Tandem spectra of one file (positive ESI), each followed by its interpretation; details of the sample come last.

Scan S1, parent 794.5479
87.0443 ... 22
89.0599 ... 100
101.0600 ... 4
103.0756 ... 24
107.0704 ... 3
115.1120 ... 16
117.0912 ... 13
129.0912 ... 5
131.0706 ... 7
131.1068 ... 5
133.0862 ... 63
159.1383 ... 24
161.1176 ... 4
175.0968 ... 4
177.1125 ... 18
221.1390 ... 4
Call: Fragments with one fitting formula: 159.1383 C9H19O2+, 131.0706 C6H11O3+, 117.0912 C6H13O2+, 115.1120 C7H15O+, 103.0756 C5H11O2+, 89.0599 C4H9O2+, 87.0443 C4H7O2+. Retention 498 s.

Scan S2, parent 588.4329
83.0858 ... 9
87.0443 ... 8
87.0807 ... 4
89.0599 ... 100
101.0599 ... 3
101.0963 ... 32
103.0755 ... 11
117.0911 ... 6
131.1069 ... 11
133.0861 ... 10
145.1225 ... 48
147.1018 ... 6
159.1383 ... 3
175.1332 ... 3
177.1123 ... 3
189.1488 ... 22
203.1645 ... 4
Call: Likely formula C28H58O11 ([M+NH4]+, ion C28H62NO11+). Class: Organooxygen compounds. (p = 0.77). Retention 514 s.
Ranked candidates for C28H58O11 [M+NH4]+: CCCCOCCOCCOCCOCCOCCOCCOCCOCCOCCOCCOCCCC, p=0.22; something else, p=0.78
Peaks: 83.0858 = C6H11+; 87.0443 = C4H7O2+; 89.0599 = C4H9O2+; 101.0963 = C6H13O+; 103.0755 = C5H11O2+; 117.0911 = C6H13O2+; 131.1069 = C7H15O2+; 145.1225 = C8H17O2+; 147.1018 = C7H15O3+; 189.1488 = C10H21O3+

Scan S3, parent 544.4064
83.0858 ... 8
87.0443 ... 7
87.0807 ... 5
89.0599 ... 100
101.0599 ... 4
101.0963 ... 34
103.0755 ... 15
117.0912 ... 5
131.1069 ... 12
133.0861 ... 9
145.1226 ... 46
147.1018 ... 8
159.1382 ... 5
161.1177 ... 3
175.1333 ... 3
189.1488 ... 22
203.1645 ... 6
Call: Likely formula C26H54O10 ([M+NH4]+, ion C26H58NO10+). This scan alone may not settle the call. (p = 0.84). Retention 515 s.
Peaks: 83.0858 = C6H11+; 87.0443 = C4H7O2+; 87.0807 = C5H11O+; 89.0599 = C4H9O2+; 101.0599 = C5H9O2+; 101.0963 = C6H13O+; 103.0755 = C5H11O2+; 117.0912 = C6H13O2+; 131.1069 = C7H15O2+; 145.1226 = C8H17O2+; 147.1018 = C7H15O3+; 159.1382 = C9H19O2+; 189.1488 = C10H21O3+; 203.1645 = C11H23O3+

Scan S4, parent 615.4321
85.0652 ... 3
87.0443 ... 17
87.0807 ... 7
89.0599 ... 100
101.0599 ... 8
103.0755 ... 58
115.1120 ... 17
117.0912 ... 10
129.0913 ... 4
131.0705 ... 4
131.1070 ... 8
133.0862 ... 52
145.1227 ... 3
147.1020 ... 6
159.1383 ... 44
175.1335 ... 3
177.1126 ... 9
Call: Best ion formula, uncertain: C30H63O12+. (p = 0.81). Retention 527 s.
Peaks: 87.0443 = C4H7O2+; 87.0807 = C5H11O+; 89.0599 = C4H9O2+; 101.0599 = C5H9O2+; 103.0755 = C5H11O2+; 115.1120 = C7H15O+; 117.0912 = C6H13O2+; 129.0913 = C7H13O2+; 131.1070 = C7H15O2+; 147.1020 = C7H15O3+; 159.1383 = C9H19O2+; 177.1126 = C8H17O4+

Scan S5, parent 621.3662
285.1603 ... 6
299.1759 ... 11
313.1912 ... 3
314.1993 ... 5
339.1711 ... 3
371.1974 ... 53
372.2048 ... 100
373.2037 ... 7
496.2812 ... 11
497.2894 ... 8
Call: Likely formula C35H48N4O6 ([M+H]+, ion C35H49N4O6+). (p = 0.82). Retention 542 s.
Ranked candidates for C35H48N4O6 [M+H]+: CCC1=C(C)C(Cc2[nH]c(C=C3N=C(CC4NC(=O)C(C)C4CC)C(C)=C3CCC(=O)OC)c(CCC(=O)OC)c2C)NC1=O (in silico), p=0.18; something else, p=0.82
Peaks: 285.1603 = C17H21N2O2+; 299.1759 = C18H23N2O2+; 371.1974 = C21H27N2O4+; 372.2048 = C21H28N2O4+•; 496.2812 = C28H38N3O5+

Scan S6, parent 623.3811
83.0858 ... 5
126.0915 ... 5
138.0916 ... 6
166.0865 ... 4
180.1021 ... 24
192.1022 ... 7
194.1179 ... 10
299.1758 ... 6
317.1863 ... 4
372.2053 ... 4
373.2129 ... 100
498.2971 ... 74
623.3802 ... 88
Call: Likely formula C35H50N4O6 ([M+H]+, ion C35H51N4O6+). (p = 0.87). Retention 547 s.
Peaks: 83.0858 = C6H11+; 126.0915 = C7H12NO+; 138.0916 = C8H12NO+; 166.0865 = C9H12NO2+; 180.1021 = C10H14NO2+; 192.1022 = C11H14NO2+; 194.1179 = C11H16NO2+; 299.1758 = C18H23N2O2+; 317.1863 = C18H25N2O3+; 373.2129 = C21H29N2O4+; 498.2971 = C28H40N3O5+; 623.3802 = C35H51N4O6+ precursor

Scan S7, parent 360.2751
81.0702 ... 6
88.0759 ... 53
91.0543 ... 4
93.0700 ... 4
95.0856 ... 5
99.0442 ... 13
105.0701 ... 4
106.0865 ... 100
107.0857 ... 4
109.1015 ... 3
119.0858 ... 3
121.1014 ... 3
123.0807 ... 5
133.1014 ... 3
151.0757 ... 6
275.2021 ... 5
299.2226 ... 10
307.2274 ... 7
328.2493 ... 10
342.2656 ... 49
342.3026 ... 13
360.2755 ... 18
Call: Likely formula C19H37NO5 ([M+H]+, ion C19H38NO5+). (p = 0.87). Retention 550 s.
Peaks: 81.0702 = C6H9+; 88.0759 = C4H10NO+; 95.0856 = C7H11+; 99.0442 = C5H7O2+; 106.0865 = C4H12NO2+; 123.0807 = C8H11O+; 151.0757 = C9H11O2+; 299.2226 = C17H31O4+ (C2H7NO lost); 307.2274 = C19H31O3+ (2 H2O + NH3 lost); 328.2493 = C18H34NO4+ (CH4O lost); 360.2755 = C19H38NO5+ precursor

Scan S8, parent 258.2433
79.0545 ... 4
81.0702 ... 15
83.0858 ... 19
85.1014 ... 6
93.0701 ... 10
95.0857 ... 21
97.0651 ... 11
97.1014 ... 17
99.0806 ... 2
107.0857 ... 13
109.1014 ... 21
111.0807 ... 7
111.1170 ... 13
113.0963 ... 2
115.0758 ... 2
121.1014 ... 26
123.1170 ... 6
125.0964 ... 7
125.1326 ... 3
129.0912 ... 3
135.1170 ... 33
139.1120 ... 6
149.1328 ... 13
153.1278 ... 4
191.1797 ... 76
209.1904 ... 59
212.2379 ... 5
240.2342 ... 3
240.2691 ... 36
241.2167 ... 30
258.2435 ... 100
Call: Likely the lipid FA 14:1 methyl ester (C15H28O2, [M+NH4]+). (p = 0.76). Retention 564 s.
Peaks: 79.0545 = C6H7+; 81.0702 = C6H9+; 83.0858 = C6H11+; 85.1014 = C6H13+; 93.0701 = C7H9+; 95.0857 = C7H11+; 97.0651 = C6H9O+; 97.1014 = C7H13+; 107.0857 = C8H11+; 109.1014 = C8H13+; 111.0807 = C7H11O+; 111.1170 = C8H15+; 121.1014 = C9H13+; 123.1170 = C9H15+; 125.0964 = C8H13O+; 125.1326 = C9H17+; 129.0912 = C7H13O2+; 135.1170 = C10H15+; 139.1120 = C9H15O+; 191.1797 = C14H23+ (CH9NO2 lost); 209.1904 = C14H25O+ (CH7NO lost); 212.2379 = C14H30N+ (CH2O2 lost); 241.2167 = C15H29O2+ (NH3 lost); 258.2435 = C15H32NO2+ precursor

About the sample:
Source given for the study: environmental samples
Instrument: Q Exactive
Preparation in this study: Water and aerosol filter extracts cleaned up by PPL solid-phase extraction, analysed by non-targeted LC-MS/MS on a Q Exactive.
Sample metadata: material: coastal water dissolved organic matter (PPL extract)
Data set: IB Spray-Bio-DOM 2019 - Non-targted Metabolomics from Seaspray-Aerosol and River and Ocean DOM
